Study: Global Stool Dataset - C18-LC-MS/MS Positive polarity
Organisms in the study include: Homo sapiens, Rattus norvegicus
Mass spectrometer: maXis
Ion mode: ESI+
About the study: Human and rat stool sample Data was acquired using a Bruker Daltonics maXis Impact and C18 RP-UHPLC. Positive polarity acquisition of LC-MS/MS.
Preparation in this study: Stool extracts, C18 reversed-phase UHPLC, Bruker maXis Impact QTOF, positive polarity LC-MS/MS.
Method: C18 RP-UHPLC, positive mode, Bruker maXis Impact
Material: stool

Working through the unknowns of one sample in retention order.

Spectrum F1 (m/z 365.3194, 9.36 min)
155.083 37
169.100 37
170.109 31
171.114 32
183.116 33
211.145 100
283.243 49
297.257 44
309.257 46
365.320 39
Mass differences fit C4H8 to 309.257, C5H8 to 297.257. Small ions: 169.100 C13H13+. Formula: undetermined. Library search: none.

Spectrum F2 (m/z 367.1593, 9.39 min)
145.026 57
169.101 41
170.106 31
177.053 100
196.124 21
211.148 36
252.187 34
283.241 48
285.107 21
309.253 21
Formula: undetermined. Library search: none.

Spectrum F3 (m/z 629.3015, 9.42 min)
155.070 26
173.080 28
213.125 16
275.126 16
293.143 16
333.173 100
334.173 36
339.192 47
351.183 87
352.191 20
Small ions: 155.070 C8H11O3+. Formula: undetermined. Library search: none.

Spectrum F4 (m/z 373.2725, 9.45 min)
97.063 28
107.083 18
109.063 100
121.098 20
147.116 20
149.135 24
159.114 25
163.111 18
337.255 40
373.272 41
Composition C24H37O3+; not identified further. Some main peaks are unassigned, so the spectrum may be mixed.

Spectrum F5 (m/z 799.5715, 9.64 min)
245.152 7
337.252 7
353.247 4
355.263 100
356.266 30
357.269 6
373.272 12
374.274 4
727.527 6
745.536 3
Tentatively CC(CCC(=O)OC1CCC2(C)C(C1)CC(O)C1C2CC(O)C2(C)C(C(C)CCC(=O)O)CCC12)C1CCC2C3C(O)CC4CC(O)CCC4(C)C3CC(O)C12C or a related isomer (C48H78O9, [M+H]+).
Annotated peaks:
727.527: C48H71O5+
373.272: C24H37O3+
355.263: C24H35O2+
337.252: C24H33O+
245.152: C16H21O2+
Ranked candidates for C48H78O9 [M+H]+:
CC(CCC(=O)OC1CCC2(C)C(C1)CC(O)C1C2CC(O)C2(C)C(C(C)CCC(=O)O)CCC12)C1CCC2C3C(O)CC4CC(O)CCC4(C)C3CC(O)C12C, p=0.21
CC(CCC(=O)OC(=O)CCC(C)C1CCC2C3C(O)CC4CC(O)CCC4(C)C3CC(O)C12C)C1CCC2C3C(O)CC4CC(O)CCC4(C)C3CC(O)C12C, p=0.21
none of these, p=0.58

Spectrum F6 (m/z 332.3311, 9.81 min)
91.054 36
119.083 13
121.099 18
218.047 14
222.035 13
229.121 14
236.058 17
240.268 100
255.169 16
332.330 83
Tentatively Benzyl-dimethyl-tetradecylammonium, CCCCCCCCCCCCCC[N+](C)(C)Cc1ccccc1 or a related isomer (C23H42N, [M]+). Class: Benzene and substituted derivatives.
Annotated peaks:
332.330: precursor
240.268: C16H34N+
91.054: C7H7+
Ranked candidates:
Benzyl-dimethyl-tetradecylammonium, CCCCCCCCCCCCCC[N+](C)(C)Cc1ccccc1 as [M]+, p=0.58
N-benzylhexadecan-1-amine, CCCCCCCCCCCCCCCCNCc1ccccc1 as [M+H]+, p=0.06
Piptamine(antibiotic), CCCCCCCCCCCCCCCN(C)Cc1ccccc1 as [M+H]+, p=0.05
none of these, p=0.31

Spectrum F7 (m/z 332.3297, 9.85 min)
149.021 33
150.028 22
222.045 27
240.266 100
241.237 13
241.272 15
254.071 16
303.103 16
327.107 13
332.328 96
Tentative composition C23H42N+. Some main peaks are unassigned, so the spectrum may be mixed.

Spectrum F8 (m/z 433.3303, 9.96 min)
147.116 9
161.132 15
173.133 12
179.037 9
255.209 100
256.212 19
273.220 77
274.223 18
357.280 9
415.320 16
Tentatively Gitogenin, CC1CCC2(OC1)OC1CC3C4CCC5CC(O)C(O)CC5(C)C4CCC3(C)C1C2C or a related isomer (C27H44O4, [M+H]+). A better scan would help confirm this.
Annotated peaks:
415.320: C27H43O3+
273.220: C19H29O+
255.209: C19H27+
161.132: C12H17+
147.116: C11H15+
Ranked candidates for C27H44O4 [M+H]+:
Gitogenin, CC1CCC2(OC1)OC1CC3C4CCC5CC(O)C(O)CC5(C)C4CCC3(C)C1C2C, p=0.35
Rockogenin, CC1CCC2(OC1)OC1CC3C4CCC5CC(O)CCC5(C)C4CC(O)C3(C)C1C2C, p=0.06
Chlorogenin, CC1CCC2(OC1)OC1CC3C4CC(O)C5CC(O)CCC5(C)C4CCC3(C)C1C2C, p=0.05
5beta-spirostan-1beta,3alpha-diol, CC1CCC2(OC1)OC1CC3C4CCC5CC(O)CC(O)C5(C)C4CCC3(C)C1C2C, p=0.04
none of these, p=0.50

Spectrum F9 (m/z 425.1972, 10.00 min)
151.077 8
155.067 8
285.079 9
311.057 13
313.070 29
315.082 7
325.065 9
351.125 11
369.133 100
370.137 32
Likely formula C25H28O6 ([M+H]+, ion C25H29O6+). Class: Benzopyrans.
Annotated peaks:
369.133: C21H21O6+
313.070: C17H13O6+

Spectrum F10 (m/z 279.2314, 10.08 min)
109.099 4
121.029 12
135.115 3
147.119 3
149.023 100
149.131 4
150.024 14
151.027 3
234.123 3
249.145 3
Tentative composition C18H31O2+. Another ion of the same compound would help confirm this. Some main peaks are unassigned, so the spectrum may be mixed.

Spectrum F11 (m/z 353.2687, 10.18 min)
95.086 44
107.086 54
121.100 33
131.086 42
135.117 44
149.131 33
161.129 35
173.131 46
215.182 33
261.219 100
Composition C21H37O4+; not identified further.

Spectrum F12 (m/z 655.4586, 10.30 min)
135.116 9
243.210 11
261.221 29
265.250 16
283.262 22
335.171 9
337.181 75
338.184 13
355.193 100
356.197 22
Small ions: 135.116 C10H15+. Formula: undetermined. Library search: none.

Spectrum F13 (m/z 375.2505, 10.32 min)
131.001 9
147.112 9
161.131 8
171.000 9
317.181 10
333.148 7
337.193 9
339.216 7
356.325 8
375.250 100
Tentative composition C23H35O4+. A better scan would help confirm this.

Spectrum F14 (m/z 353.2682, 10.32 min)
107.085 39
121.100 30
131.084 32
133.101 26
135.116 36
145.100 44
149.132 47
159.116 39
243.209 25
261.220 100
Likely the lipid MG 18:3 (C21H36O4, [M+H]+).
Annotated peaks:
261.220: C18H29O+
243.209: C18H27+
159.116: C12H15+
149.132: C11H17+
145.100: C11H13+
135.116: C10H15+
133.101: C10H13+
131.084: C10H11+
121.100: C9H13+
107.085: C8H11+

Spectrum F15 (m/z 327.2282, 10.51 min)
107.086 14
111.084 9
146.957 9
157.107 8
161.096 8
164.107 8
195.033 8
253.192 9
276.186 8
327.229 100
Tentative composition C20H32NaO2+. A better scan would help confirm this.
